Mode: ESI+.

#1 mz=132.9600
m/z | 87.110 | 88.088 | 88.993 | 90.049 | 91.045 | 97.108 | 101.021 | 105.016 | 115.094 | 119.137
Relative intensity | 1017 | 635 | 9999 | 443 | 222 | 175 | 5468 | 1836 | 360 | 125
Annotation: Likely inorganic or metal-containing ion. A better scan would help confirm this. tR 571 s.

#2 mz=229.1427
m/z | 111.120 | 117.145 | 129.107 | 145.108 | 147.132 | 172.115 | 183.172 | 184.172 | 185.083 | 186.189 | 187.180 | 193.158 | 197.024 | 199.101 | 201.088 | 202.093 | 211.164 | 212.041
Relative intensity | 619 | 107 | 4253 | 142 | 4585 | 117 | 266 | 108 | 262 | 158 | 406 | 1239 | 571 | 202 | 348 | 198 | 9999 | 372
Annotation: Ion formula probably C12H21O4+. A better scan would help confirm this. Some main peaks are unassigned, so the spectrum may be mixed. tR 571 s.

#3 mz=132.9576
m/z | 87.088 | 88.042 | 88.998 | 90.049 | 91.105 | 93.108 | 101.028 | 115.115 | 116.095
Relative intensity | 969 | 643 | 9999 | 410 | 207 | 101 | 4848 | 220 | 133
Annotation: Likely inorganic or metal-containing ion. A better scan would help confirm this. tR 572 s.

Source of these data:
Organism or sample type: Homo sapiens
Mass spectrometer: LTQ Orbitrap Velos (Thermo Scientific)
Material: maternal plasma
Study: MetaboLights MTBLS146 - GNPS Pregnancy-Induced Metabolic Phenotype Variations in Maternal Plasma
